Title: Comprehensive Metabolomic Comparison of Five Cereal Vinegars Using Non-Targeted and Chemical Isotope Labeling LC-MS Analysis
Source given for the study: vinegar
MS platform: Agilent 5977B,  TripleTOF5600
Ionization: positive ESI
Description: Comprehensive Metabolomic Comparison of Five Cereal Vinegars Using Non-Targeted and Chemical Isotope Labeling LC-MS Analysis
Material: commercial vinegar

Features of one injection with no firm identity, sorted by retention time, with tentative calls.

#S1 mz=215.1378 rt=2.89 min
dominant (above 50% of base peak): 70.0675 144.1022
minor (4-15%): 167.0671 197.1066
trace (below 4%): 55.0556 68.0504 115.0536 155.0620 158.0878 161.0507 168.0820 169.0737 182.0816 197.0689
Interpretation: Ion C10H19N2O3+, likely [M+H]+ of C10H18N2O3; structure open. Much of the strong signal is not assigned to this ion.

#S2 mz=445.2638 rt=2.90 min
dominant (above 50% of base peak): 72.0824 231.1030 [C14H15O3+] 247.1289 [C10H19N2O5+ (C10H18N2O2 lost)]
major (15-50%): 70.0673 116.0731 148.0606 [C5H10NO4+] 171.1471 196.0766 [C13H10NO+] 199.1433 [C10H19N2O2+] 209.0890 [C5H13N4O5+] 231.0879 233.1153 [C12H15N3O2+•] 298.2110 [C15H28N3O3+ (C5H9NO4 lost)] 341.0152 341.0356 355.0797 427.1535 427.2044 445.2672 [C20H37N4O7+ (precursor)]
minor (4-15%): 55.0562 86.1018 144.1014 [C7H14NO2+] 146.0640 158.0621 163.0628 [C9H9NO2+•] 166.0817 [C4H12N3O4+] 171.1569 173.0899 183.1133 [C9H15N2O2+] 207.0240 222.0968 [C8H16NO6+] 229.1642 283.0368 297.1193 [C14H19NO6+•] 313.1094 427.0981
Interpretation: Ion formula probably C20H37N4O7+.
Structure candidates for C20H36N4O7 [M+H]+, most likely first: 0.11 CCC(C)C(NC(=O)C(NC(=O)C(N)C(C)C)C(C)C)C(=O)NC(CC(=O)O)C(=O)O; 0.08 CC(C)C(N)C(=O)NC(C(=O)NC(C(=O)NC(CCC(=O)O)C(=O)O)C(C)C)C(C)C (in silico); 0.81 other

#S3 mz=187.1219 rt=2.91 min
dominant (above 50% of base peak): 187.1221 [C12H15N2+ (precursor)]
major (15-50%): 78.0348 [C5H4N+ (C7H11N lost)]
minor (4-15%): 80.0497 [C5H6N+ (C7H9N lost)] 104.0491 [C7H6N+ (C5H9N lost)] 106.0652 [C7H8N+ (C5H7N lost)] 108.0807 [C7H10N+ (C5H5N lost)] 117.0566 [C8H7N+•] 118.0643 [C8H8N+ (C4H7N lost)] 130.0646 [C9H8N+ (C3H7N lost)] 131.0666 132.0807 [C9H10N+ (C3H5N lost)] 145.0756 [C9H9N2+ (C3H6 lost)] 146.0846 [C9H10N2+•] 154.0640 157.0763 [C10H9N2+ (C2H6 lost)] 158.0835 [C10H10N2+•] 159.0938 168.0817 170.0946 171.0909 [C11H11N2+ (CH4 lost)] 172.0975
trace (below 4%): 51.0252 65.0411 67.0563 79.0555 92.0495 [C6H6N+ (C6H9N lost)] 105.0440 [C6H5N2+ (C6H10 lost)] 121.0751 [C7H9N2+ (C5H6 lost)] 133.0862 142.0643 [C10H8N+ (C2H7N lost)] 143.0707 144.0789 146.0974 [C10H12N+ (C2H3N lost)] 147.1009 155.0722 [C11H9N+•] 167.0733
Interpretation: Ion C12H15N2+, likely [M+H]+ of C12H14N2; structure open.

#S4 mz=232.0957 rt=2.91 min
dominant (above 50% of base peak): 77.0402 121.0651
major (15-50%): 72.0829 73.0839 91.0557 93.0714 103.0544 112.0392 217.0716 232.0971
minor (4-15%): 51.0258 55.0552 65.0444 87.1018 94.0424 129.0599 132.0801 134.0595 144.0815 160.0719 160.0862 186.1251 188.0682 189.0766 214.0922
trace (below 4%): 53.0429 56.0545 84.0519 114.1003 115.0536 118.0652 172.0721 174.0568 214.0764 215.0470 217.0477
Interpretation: Ion formula probably C13H14NO3+. This spectrum alone may not be enough to confirm it.

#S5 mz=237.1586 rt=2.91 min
dominant (above 50% of base peak): 151.1224 [C9H15N2+ (C4H6O2 lost)] 237.1583 [C13H21N2O2+ (precursor)]
minor (4-15%): 87.0452 [C4H7O2+ (C9H14N2 lost)] 109.0756 [C6H9N2+ (C7H12O2 lost)] 110.0839 149.1055
trace (below 4%): 95.0612 123.0915 135.0907 150.1143 163.1210
Interpretation: Ion formula probably C13H21N2O2+.

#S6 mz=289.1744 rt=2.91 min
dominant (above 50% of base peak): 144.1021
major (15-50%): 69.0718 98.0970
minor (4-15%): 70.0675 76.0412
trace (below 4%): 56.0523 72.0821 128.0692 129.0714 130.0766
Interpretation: Fragments with one fitting formula: 98.0970 C6H12N+. Tentative formulas, best first: C13H25N2O5+ (44% of fragment height).

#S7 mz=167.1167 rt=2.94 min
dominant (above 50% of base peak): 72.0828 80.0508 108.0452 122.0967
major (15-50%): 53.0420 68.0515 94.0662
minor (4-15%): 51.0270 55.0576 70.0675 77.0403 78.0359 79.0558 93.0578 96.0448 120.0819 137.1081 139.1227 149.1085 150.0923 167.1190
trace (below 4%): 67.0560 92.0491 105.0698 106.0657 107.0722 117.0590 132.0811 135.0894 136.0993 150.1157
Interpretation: Mass differences fit CH3NO to 122.0967. Fragments with one fitting formula: 122.0967 C8H12N+.

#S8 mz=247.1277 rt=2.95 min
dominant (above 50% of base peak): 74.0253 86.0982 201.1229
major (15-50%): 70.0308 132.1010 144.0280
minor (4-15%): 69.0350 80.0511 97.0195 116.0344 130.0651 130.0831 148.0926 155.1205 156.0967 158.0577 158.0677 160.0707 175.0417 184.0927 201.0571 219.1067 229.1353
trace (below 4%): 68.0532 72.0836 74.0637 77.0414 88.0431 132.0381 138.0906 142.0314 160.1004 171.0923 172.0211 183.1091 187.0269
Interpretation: Ion formula C10H19N2O5+; adduct and structure open. This scan alone may not settle the call. Much of the strong signal is not assigned to this ion.

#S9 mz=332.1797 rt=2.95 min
dominant (above 50% of base peak): 187.1066 [C8H15N2O3+ (C6H11NO3 lost)]
major (15-50%): 72.0831 142.0859 [C7H12NO2+ (C7H14N2O4 lost)]
minor (4-15%): 55.0561 70.0706 82.0657 [C5H8N+] 84.0459 84.0804 [C5H10N+] 85.0472 88.0405 [C3H6NO2+] 96.0831 118.0873 [C5H12NO2+] 127.0853 128.0717 [C6H10NO2+] 129.1037 130.0486 153.0570 158.0959 [C11H12N+ (C3H14N2O6 lost)] 169.0959 173.0913 [C7H13N2O3+ (C7H13NO3 lost)] 182.0601 [C12H8NO+ (C2H18N2O5 lost)] 188.0721 200.0649 200.0775 201.0763 [C9H13O5+ (C5H13N3O lost)] 215.1025 [C9H15N2O4+ (C5H11NO2 lost)] 232.0997 242.0841 252.1178 [C8H18N3O6+ (C6H8 lost)] 259.0872 301.1346 314.0921
trace (below 4%): 86.0973 135.0419 148.0646 168.1039
Interpretation: Ion formula probably C14H26N3O6+.
Structure candidates for C14H25N3O6 [M+H]+, most likely first: 0.31 Asp-Val-Val, CC(C)C(NC(=O)C(NC(=O)C(N)CC(=O)O)C(C)C)C(=O)O; 0.05 Val-Asp-Val, CC(C)C(N)C(=O)NC(CC(=O)O)C(=O)NC(C(=O)O)C(C)C; 0.64 other

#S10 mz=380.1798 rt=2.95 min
dominant (above 50% of base peak): 120.0807 [C8H10N+] 219.1503 [C13H19N2O+ (C5H7NO5 lost)]
major (15-50%): 72.0815 [C4H10N+] 247.1452 [C14H19N2O2+ (C4H7NO4 lost)]
minor (4-15%): 55.0581 103.0542 [C8H7+] 233.1119 [C9H17N2O5+ (C9H9NO lost)]
trace (below 4%): 70.0699 77.0417 93.0694 110.0694 121.9956 176.0476 219.0942 362.1336 362.1565 362.1954
Interpretation: Tentatively Val-Phe-Asp, CC(C)C(N)C(=O)NC(Cc1ccccc1)C(=O)NC(CC(=O)O)C(=O)O or a related isomer (C18H25N3O6, [M+H]+).
Structure candidates for C18H25N3O6 [M+H]+, most likely first: 0.60 Val-Phe-Asp, CC(C)C(N)C(=O)NC(Cc1ccccc1)C(=O)NC(CC(=O)O)C(=O)O; 0.40 other

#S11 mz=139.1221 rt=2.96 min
dominant (above 50% of base peak): 72.0811 [C4H10N+ (C4H5N lost)] 80.0498 [C5H6N+ (C3H9N lost)]
major (15-50%): 53.0408 67.0479 78.0343 79.0545 [C6H7+ (C2H8N2 lost)] 94.0628 95.0606 [C5H7N2+ (C3H8 lost)]
minor (4-15%): 51.0265 52.0285 55.0549 [C4H7+ (C4H8N2 lost)] 68.0495 68.0577 70.0622 77.0369 93.0546 103.0514 122.0996 123.0551
trace (below 4%): 65.0420
Interpretation: Ion formula probably C8H15N2+. This ion alone may not settle the call.

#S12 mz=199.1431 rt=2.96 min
dominant (above 50% of base peak): 153.1390 [C9H17N2+ (CH2O2 lost)]
major (15-50%): 85.0775 199.1440 [C10H19N2O2+ (precursor)]
minor (4-15%): 68.0525 69.0715 97.0761 [C5H9N2+ (C5H10O2 lost)]
trace (below 4%): 70.0663 84.0844 109.0790 111.0876 111.0990 123.0910 135.0932 136.1125
Interpretation: Ion C10H19N2O2+, likely [M+H]+ of C10H18N2O2; structure open. Likely class: Carboxylic acids and derivatives. This scan alone may not settle the call.
Structure candidates for C10H18N2O2 [M+H]+, most likely first: 0.34 2-(3-cyanopropylamino)-4-methylpentanoic acid, CC(C)CC(NCCCC#N)C(=O)O; 0.19 2-(3,4-dihydro-2H-pyrrol-5-ylamino)-4-methylpentanoic acid, CC(C)CC(NC1=NCCC1)C(=O)O; 0.47 other

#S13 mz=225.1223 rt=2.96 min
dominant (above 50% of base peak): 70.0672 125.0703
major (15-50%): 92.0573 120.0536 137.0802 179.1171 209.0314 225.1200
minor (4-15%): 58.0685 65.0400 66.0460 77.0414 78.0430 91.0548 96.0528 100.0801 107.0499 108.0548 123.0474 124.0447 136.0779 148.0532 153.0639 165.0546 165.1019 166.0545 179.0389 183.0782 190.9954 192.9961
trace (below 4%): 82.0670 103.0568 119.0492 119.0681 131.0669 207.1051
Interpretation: Ion C11H17N2O3+, likely [M+H]+ of C11H16N2O3; structure open.

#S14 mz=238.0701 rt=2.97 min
dominant (above 50% of base peak): 68.0512 84.0456 114.0549 [C5H8NO2+ (C6H4O3 lost)] 142.0492 [C6H8NO3+ (C5H4O2 lost)]
major (15-50%): 79.0559 81.0341 [C5H5O+ (C6H7NO4 lost)] 96.0453 [C5H6NO+ (C6H6O4 lost)] 107.0495 [C7H7O+ (C4H5NO4 lost)] 164.0697 [C9H10NO2+ (C2H2O3 lost)]
minor (4-15%): 53.0416 69.0709 [C5H9+ (C6H3NO5 lost)] 77.0400 97.0274 [C5H5O2+ (C6H7NO3 lost)] 135.0430 [C8H7O2+ (C3H5NO3 lost)] 152.1250 192.0648 [C10H10NO3+ (CH2O2 lost)] 192.0983
trace (below 4%): 56.0535 91.0542 95.0148 109.0792 128.0607 134.0613 136.0748 137.0240 138.0550 143.1037 146.0938 150.0539 150.0973 151.1187 163.0665 178.0875 220.0975 238.0725 [C11H12NO5+ (precursor)]
Interpretation: Ion formula C11H12NO5+; adduct and structure open. Likely class: Carboxylic acids and derivatives.

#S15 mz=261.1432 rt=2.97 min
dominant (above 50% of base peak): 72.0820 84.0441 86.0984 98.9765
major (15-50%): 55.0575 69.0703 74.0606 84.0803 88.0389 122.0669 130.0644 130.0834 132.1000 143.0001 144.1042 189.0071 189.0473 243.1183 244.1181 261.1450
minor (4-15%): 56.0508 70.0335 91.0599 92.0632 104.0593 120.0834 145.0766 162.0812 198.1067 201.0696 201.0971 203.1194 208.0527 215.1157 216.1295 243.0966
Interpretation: Ion formula probably C11H21N2O5+.
